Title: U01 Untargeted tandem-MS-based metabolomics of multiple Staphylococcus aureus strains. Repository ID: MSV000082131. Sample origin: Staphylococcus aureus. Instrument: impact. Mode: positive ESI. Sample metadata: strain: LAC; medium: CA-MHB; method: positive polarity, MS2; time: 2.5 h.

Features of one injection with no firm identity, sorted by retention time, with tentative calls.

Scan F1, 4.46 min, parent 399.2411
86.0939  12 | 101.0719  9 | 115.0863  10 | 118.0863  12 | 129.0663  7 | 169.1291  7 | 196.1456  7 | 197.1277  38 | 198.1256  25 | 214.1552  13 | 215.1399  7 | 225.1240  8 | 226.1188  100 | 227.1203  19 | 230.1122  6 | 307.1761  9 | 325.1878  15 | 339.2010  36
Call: Small ions: 118.0863 C5H12NO2+, 115.0863 C5H11N2O+.

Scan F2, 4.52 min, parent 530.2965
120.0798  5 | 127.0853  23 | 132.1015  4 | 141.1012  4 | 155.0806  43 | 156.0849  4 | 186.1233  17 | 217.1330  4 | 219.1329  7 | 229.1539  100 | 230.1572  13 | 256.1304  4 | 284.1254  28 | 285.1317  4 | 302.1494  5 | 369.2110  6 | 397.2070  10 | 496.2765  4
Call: Tentatively CCC(C)C(NC(=O)C1CCCN1C(=O)C(Cc1ccccc1)NC(=O)C1CCCN1C(=O)CN)C(=O)O or a related isomer (C27H39N5O6, [M+H]+). Class: Polypeptides. Confidence 0.52.
Peaks:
  120.0798 C8H10N+
  127.0853 C6H11N2O+
  155.0806 C7H11N2O2+
  186.1233 C8H16N3O2+
  217.1330 C13H17N2O+
  219.1329 C9H19N2O4+
  229.1539 C11H21N2O3+
  284.1254 C17H18NO3+
  302.1494 C16H20N3O3+
  369.2110 C17H29N4O5+
Candidates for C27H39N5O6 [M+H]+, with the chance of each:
  CCC(C)C(NC(=O)C1CCCN1C(=O)C(Cc1ccccc1)NC(=O)C1CCCN1C(=O)CN)C(=O)O 29%
  CC(C)CC(NC(=O)C1CCCN1C(=O)C(Cc1ccccc1)NC(=O)C1CCCN1C(=O)CN)C(=O)O 17%
  other 54%

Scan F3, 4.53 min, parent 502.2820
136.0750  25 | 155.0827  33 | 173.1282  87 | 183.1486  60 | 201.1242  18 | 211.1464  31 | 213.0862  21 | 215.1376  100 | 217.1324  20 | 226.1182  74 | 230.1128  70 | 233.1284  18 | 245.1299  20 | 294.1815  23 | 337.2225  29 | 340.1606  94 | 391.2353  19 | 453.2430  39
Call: No confident match or formula.

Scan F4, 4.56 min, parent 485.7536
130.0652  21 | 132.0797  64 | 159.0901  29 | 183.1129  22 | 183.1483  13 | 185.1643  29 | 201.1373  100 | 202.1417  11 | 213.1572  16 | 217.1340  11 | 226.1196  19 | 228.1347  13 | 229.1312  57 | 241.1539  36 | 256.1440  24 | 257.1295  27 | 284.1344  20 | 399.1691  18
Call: Small ions: 130.0652 C9H8N+.

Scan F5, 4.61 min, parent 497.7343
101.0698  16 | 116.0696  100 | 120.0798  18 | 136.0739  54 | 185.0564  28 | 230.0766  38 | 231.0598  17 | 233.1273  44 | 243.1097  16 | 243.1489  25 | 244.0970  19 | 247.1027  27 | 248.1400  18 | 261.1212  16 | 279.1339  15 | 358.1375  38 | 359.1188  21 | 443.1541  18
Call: Small ions: 116.0696 C5H10NO2+, 101.0698 C4H9N2O+.

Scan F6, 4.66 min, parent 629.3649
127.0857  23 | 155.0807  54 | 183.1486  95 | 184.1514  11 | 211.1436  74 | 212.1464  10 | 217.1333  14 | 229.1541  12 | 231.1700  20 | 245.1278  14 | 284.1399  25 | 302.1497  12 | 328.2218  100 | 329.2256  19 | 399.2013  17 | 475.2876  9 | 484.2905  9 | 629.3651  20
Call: Tentatively CCC(C)C(NC(=O)C1CCCN1C(=O)C(Cc1ccccc1)NC(=O)C1CCCN1C(=O)CN)C(=O)NC(C(=O)O)C(C)C or a related isomer (C32H48N6O7, [M+H]+). Class: Polypeptides. Confidence 0.52.
Peaks:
  127.0857 C6H11N2O+
  155.0807 C7H11N2O2+
  183.1486 C10H19N2O+
  211.1436 C11H19N2O2+
  217.1333 C13H17N2O+
  229.1541 C11H21N2O3+
  231.1700 C11H23N2O3+
  245.1278 C14H17N2O2+
  302.1497 C16H20N3O3+
  328.2218 C16H30N3O4+
  399.2013 C21H27N4O4+
  629.3651 C32H49N6O7+ (precursor)
Candidates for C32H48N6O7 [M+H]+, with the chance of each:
  CCC(C)C(NC(=O)C1CCCN1C(=O)C(Cc1ccccc1)NC(=O)C1CCCN1C(=O)CN)C(=O)NC(C(=O)O)C(C)C 42%
  CC(C)CC(NC(=O)C1CCCN1C(=O)C(Cc1ccccc1)NC(=O)C1CCCN1C(=O)CN)C(=O)NC(C(=O)O)C(C)C (in silico) 7%
  other 51%

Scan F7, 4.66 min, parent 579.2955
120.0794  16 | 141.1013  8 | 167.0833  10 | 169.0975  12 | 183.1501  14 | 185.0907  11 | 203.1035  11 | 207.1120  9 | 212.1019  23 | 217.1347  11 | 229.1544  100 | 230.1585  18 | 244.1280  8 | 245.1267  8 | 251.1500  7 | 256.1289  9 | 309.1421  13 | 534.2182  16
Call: Best ion formula, uncertain: C30H39N6O6+. This spectrum alone may not be enough to confirm it. Confidence 0.52.
Peaks:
  120.0794 C8H10N+
  141.1013 C7H13N2O+
  167.0833 C13H11+
  169.0975 C8H13N2O2+
  185.0907 C8H13N2O3+
  203.1035 C9H11N6+
  207.1120 C11H15N2O2+
  212.1019 C9H14N3O3+
  229.1544 C11H21N2O3+
  244.1280 C10H18N3O4+
  245.1267 C14H17N2O2+
  251.1500 C12H19N4O2+
  256.1289 C11H18N3O4+

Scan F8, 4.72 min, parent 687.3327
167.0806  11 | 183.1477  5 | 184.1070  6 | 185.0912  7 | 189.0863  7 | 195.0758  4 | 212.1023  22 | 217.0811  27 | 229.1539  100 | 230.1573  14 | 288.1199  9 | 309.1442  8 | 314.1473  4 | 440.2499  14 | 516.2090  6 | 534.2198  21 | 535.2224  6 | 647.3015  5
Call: Unknown.

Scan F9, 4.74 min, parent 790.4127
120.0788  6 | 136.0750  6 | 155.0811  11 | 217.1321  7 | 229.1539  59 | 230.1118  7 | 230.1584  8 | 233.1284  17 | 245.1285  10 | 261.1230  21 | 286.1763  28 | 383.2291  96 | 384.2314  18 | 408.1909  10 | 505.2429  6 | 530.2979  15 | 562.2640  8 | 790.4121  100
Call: [M+H]+ of C41H55N7O9; probably CCC(C)C(NC(=O)C1CCCN1C(=O)CNC(=O)C1CCCN1C(=O)C(Cc1ccccc1)NC(=O)C1CCCN1C(=O)C(N)Cc1ccc(O)cc1)C(=O)O or a near isomer. Confidence 0.71.
Peaks:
  120.0788 C8H10N+
  136.0750 C8H10NO+
  155.0811 C7H11N2O2+
  217.1321 C13H17N2O+
  229.1539 C11H21N2O3+
  233.1284 C13H17N2O2+
  245.1285 C14H17N2O2+
  261.1230 C14H17N2O3+
  790.4121 C41H56N7O9+ (precursor)
Candidates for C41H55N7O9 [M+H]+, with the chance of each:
  CCC(C)C(NC(=O)C1CCCN1C(=O)CNC(=O)C1CCCN1C(=O)C(Cc1ccccc1)NC(=O)C1CCCN1C(=O)C(N)Cc1ccc(O)cc1)C(=O)O 71%
  other 29%

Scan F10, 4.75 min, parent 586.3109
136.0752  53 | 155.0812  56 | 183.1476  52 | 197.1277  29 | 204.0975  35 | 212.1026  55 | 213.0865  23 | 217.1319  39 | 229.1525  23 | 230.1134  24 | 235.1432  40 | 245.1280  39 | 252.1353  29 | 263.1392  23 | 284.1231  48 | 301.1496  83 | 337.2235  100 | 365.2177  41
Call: Not annotated.

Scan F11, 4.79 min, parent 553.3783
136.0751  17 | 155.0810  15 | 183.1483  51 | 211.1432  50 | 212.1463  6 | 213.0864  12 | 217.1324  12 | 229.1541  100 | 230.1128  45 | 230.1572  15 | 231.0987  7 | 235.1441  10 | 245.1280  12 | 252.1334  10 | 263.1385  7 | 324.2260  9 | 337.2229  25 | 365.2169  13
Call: Ion C28H50N5O6+, likely [M+H]+ of C28H49N5O6; structure open. The selected precursor is its M+1 isotope peak. Confidence 0.83.

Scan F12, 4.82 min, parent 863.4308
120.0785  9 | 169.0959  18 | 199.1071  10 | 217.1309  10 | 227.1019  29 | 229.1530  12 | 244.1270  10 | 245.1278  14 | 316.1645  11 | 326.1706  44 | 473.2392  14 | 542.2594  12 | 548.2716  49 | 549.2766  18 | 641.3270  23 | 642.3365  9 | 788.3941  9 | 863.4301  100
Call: Ion C43H59N8O11+, likely [M+H]+ of C43H58N8O11; structure open. Confidence 0.77.
Peaks:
  169.0959 C8H13N2O2+
  199.1071 C9H15N2O3+
  229.1530 C11H21N2O3+
  244.1270 C10H18N3O4+
  245.1278 C14H17N2O2+
  316.1645 C17H22N3O3+
  788.3941 C41H54N7O9+
  863.4301 C43H59N8O11+ (precursor)

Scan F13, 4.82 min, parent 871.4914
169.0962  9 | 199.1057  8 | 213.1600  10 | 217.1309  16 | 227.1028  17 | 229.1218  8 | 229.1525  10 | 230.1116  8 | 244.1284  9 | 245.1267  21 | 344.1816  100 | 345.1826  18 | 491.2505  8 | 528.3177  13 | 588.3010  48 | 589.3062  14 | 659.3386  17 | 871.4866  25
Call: Ion C43H67N8O11+, likely [M+H]+ of C43H66N8O11; structure open. Confidence 0.75.
Peaks:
  169.0962 C8H13N2O2+
  213.1600 C11H21N2O2+
  229.1218 C15H17O2+
  230.1116 C9H16N3O4+
  245.1267 C14H17N2O2+
  871.4866 C43H67N8O11+ (precursor)

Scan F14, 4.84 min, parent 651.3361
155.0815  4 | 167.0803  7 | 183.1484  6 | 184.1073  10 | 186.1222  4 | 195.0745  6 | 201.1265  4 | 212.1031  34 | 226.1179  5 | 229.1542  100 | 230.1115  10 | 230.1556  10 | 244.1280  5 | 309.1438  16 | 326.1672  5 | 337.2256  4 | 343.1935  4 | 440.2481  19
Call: Ion C30H47N6O10+, likely [M+H]+ of C30H46N6O10; structure open. A better scan would help confirm this. Confidence 0.88.
Peaks:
  155.0815 C7H11N2O2+
  167.0803 C8H11N2O2+
  183.1484 C10H19N2O+
  184.1073 C8H14N3O2+
  195.0745 C9H11N2O3+
  201.1265 C14H17O+
  226.1179 C10H16N3O3+
  229.1542 C11H21N2O3+
  230.1115 C9H16N3O4+
  244.1280 C10H18N3O4+

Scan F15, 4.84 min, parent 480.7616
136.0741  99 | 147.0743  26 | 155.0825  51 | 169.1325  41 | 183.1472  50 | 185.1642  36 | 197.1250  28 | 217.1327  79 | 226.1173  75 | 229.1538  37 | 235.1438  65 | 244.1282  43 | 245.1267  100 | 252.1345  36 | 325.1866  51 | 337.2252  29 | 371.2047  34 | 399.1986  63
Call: Small ions: 147.0743 C5H11N2O3+.

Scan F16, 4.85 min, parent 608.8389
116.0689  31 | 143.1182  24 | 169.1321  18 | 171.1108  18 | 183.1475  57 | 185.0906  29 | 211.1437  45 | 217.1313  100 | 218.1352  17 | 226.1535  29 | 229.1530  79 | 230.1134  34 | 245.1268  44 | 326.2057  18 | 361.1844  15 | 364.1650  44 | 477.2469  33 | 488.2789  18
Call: Small ions: 143.1182 C7H15N2O+, 116.0689 C5H10NO2+.

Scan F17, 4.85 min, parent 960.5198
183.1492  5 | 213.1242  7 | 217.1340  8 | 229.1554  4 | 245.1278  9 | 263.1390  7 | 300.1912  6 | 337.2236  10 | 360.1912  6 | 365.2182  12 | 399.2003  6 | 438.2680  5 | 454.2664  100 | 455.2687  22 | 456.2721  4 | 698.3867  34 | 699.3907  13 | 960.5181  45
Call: Ion C49H70N9O11+, likely [M+H]+ of C49H69N9O11; structure open. Confidence 0.87.
Peaks:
  183.1492 C10H19N2O+
  217.1340 C13H17N2O+
  245.1278 C14H17N2O2+
  263.1390 C14H19N2O3+
  960.5181 C49H70N9O11+ (precursor)

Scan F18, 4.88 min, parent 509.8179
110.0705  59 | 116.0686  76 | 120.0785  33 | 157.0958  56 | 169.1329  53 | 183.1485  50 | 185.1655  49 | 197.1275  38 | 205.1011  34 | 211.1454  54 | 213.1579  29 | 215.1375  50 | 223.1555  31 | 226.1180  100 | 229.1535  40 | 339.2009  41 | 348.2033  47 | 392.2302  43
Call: Small ions: 116.0686 C5H10NO2+.

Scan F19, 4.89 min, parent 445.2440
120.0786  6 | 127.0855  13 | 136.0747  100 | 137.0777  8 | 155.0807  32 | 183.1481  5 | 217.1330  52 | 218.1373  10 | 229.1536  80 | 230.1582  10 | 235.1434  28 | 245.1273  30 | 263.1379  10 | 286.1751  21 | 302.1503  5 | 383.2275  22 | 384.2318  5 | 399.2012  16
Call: Tentative formulas, best first: C23H33N4O5+, score 0.13. Precursor loses C2H6O to 399.2012.

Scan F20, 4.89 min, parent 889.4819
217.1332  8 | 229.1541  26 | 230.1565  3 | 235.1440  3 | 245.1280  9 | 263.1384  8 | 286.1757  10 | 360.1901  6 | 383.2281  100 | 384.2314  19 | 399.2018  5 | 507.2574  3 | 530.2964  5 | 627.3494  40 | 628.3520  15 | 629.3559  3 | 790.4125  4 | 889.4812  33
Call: Tentatively CCC(C)C(NC(=O)C1CCCN1C(=O)CNC(=O)C1CCCN1C(=O)C(Cc1ccccc1)NC(=O)C1CCCN1C(=O)C(Cc1ccc(O)cc1)NC(=O)C(N)C(C)C)C(=O)O or a related isomer (C46H64N8O10, [M+H]+). Class: Carboxylic acids and derivatives. Confidence 0.51.
Peaks:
  217.1332 C13H17N2O+
  229.1541 C11H21N2O3+
  245.1280 C14H17N2O2+
  263.1384 C14H19N2O3+
  889.4812 C46H65N8O10+ (precursor)
Candidates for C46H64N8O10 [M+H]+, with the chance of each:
  CCC(C)C(NC(=O)C1CCCN1C(=O)CNC(=O)C1CCCN1C(=O)C(Cc1ccccc1)NC(=O)C1CCCN1C(=O)C(Cc1ccc(O)cc1)NC(=O)C(N)C(C)C)C(=O)O 38%
  other 62%

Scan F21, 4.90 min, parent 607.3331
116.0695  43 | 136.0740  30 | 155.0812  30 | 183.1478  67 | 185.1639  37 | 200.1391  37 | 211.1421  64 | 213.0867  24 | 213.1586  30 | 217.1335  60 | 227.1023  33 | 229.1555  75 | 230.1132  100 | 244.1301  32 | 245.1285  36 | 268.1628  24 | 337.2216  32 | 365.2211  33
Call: Small ions: 116.0695 C5H10NO2+.

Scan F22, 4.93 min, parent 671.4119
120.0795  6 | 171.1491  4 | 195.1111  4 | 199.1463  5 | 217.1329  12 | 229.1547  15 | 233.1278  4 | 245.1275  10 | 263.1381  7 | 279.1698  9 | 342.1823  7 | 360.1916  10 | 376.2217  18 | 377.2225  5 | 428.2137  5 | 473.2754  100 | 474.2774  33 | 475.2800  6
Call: Tentatively CC(C)CC(NC(=O)C(Cc1ccccc1)NC(=O)C1CCCN1C(=O)C1CCCN1C(=O)C(NC(=O)C(N)C(C)C)C(C)C)C(=O)O or a related isomer (C35H54N6O7, [M+H]+). Confidence 0.56.
Peaks:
  120.0795 C8H10N+
  171.1491 C9H19N2O+
  195.1111 C10H15N2O2+
  199.1463 C15H19+
  217.1329 C13H17N2O+
  229.1547 C11H21N2O3+
  233.1278 C13H17N2O2+
  245.1275 C14H17N2O2+
  263.1381 C14H19N2O3+
  279.1698 C15H23N2O3+
  376.2217 C20H30N3O4+
  473.2754 C25H37N4O5+
Candidates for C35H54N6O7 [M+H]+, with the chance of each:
  CC(C)CC(NC(=O)C(Cc1ccccc1)NC(=O)C1CCCN1C(=O)C1CCCN1C(=O)C(NC(=O)C(N)C(C)C)C(C)C)C(=O)O 56%
  CCC(C)C(NC(=O)C(Cc1ccccc1)NC(=O)C1CCCN1C(=O)C1CCCN1C(=O)C(NC(=O)C(N)C(C)C)C(C)C)C(=O)O (in silico) 5%
  other 39%

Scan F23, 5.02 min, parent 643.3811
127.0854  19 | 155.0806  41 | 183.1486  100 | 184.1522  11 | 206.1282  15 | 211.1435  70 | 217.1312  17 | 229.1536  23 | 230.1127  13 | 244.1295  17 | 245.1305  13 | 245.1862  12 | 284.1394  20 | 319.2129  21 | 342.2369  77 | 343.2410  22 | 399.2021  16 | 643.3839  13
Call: Tentatively CCC(C)C(NC(=O)C1CCCN1C(=O)C(Cc1ccccc1)NC(=O)C1CCCN1C(=O)CN)C(=O)NC(CC(C)C)C(=O)O or a related isomer (C33H50N6O7, [M+H]+). Class: Polypeptides. Confidence 0.51.
Peaks:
  127.0854 C6H11N2O+
  155.0806 C7H11N2O2+
  183.1486 C10H19N2O+
  206.1282 C11H16N3O+
  211.1435 C11H19N2O2+
  229.1536 C11H21N2O3+
  230.1127 C9H16N3O4+
  245.1305 C19H17+
  245.1862 C12H25N2O3+
  342.2369 C17H32N3O4+
  399.2021 C21H27N4O4+
  643.3839 C33H51N6O7+ (precursor)
Candidates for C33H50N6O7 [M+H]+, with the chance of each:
  CCC(C)C(NC(=O)C(NC(=O)C1CCCN1C(=O)C(Cc1ccccc1)NC(=O)C1CCCN1C(=O)CN)C(C)CC)C(=O)O 9%
  CCC(C)C(NC(=O)C1CCCN1C(=O)C(Cc1ccccc1)NC(=O)C1CCCN1C(=O)CN)C(=O)NC(CC(C)C)C(=O)O 3%
  other 88%

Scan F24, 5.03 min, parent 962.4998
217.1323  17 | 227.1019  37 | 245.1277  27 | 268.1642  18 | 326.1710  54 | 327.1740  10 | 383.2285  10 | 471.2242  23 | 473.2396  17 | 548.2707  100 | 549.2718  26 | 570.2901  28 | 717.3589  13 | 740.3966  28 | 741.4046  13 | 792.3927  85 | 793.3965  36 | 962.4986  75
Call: Ion C48H68N9O12+, likely [M+H]+ of C48H67N9O12; structure open. Class: Carboxylic acids and derivatives. Confidence 0.85.
Peaks:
  217.1323 C13H17N2O+
  245.1277 C14H17N2O2+
  268.1642 C13H22N3O3+
  962.4986 C48H68N9O12+ (precursor)
Candidates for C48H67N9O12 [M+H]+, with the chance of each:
  CC(NC(=O)C(N)C(C)C)C(=O)N1CCCC1C(=O)NC(Cc1ccccc1)C(=O)N1CCCC1C(=O)NC(CCC(=O)O)C(=O)NC(C(=O)NC(Cc1ccccc1)C(=O)NCC(=O)O)C(C)C (in silico) 14%
  other 86%

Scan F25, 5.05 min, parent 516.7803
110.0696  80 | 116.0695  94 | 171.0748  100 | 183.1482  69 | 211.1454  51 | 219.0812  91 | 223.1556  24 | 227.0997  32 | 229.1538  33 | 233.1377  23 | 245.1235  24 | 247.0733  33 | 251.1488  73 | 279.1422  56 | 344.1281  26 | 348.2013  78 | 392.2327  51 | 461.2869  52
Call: Small ions: 116.0695 C5H10NO2+.
